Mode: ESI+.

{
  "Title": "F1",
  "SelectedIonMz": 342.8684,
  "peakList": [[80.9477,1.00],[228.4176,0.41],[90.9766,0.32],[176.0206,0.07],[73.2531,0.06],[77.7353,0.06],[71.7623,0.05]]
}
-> Probably not a sample metabolite as such: salt cluster ion, C3H3O6Cl2Na6+. This scan alone may not settle the call. RT 8.3 min. Collision energy 50.

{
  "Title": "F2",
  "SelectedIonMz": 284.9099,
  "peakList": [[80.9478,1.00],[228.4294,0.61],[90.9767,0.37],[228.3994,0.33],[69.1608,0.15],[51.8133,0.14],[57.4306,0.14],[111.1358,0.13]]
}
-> Probably not a sample metabolite as such: salt cluster ion, C3H3O6ClNa5+. RT 8.3 min. Collision energy 50.

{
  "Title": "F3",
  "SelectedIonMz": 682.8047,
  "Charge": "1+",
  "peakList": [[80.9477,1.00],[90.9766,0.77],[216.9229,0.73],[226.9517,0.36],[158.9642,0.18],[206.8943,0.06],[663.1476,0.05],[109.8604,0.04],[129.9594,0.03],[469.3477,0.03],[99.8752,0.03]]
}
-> Reads as inorganic or metal-containing ion. RT 8.3 min. Collision energy 50.

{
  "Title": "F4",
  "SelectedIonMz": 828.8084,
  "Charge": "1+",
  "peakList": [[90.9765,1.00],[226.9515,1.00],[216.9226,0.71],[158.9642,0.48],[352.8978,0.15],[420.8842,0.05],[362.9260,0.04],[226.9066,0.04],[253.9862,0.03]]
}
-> Probably not a sample metabolite as such: salt cluster ion, C11H11O22ClNa13+. RT 8.3 min. Collision energy 50.

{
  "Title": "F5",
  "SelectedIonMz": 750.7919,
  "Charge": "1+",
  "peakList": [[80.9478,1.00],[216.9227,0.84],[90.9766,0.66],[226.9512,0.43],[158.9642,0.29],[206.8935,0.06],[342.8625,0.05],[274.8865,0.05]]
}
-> Probably not a sample metabolite as such: salt cluster ion, C9H9O18Cl2Na12+. RT 8.3 min. Collision energy 50.

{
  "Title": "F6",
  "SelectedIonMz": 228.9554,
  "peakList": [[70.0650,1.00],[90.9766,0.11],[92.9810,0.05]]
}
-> Reads as inorganic or metal-containing ion. This scan alone may not settle the call. The spectrum may be mixed. RT 8.3 min. Collision energy 50.

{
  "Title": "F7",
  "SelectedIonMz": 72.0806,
  "peakList": [[55.0541,1.00,"C4H7+ loss of NH3"],[72.0807,0.97,"precursor"],[57.0572,0.13]]
}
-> Ion formula C4H10N+; adduct and structure open. May be an in-source fragment. RT 8.3 min. Collision energy 50.

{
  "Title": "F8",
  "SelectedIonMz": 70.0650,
  "peakList": [[70.0650,1.00,"precursor"],[43.0542,0.01,"C3H7+ loss of HCN"],[68.0494,0.01],[41.0385,0.01,"C3H5+ loss of CH3N"]]
}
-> Ion formula C4H8N+; adduct and structure open. RT 8.3 min. Collision energy 50.

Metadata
Species: Escherichia coli
Instrument: Thermo Orbitrap Exploris 240
Material: culture supernatant
Time: 0 h
Strain: clinical isolate
Treatment: untreated growth control
Study: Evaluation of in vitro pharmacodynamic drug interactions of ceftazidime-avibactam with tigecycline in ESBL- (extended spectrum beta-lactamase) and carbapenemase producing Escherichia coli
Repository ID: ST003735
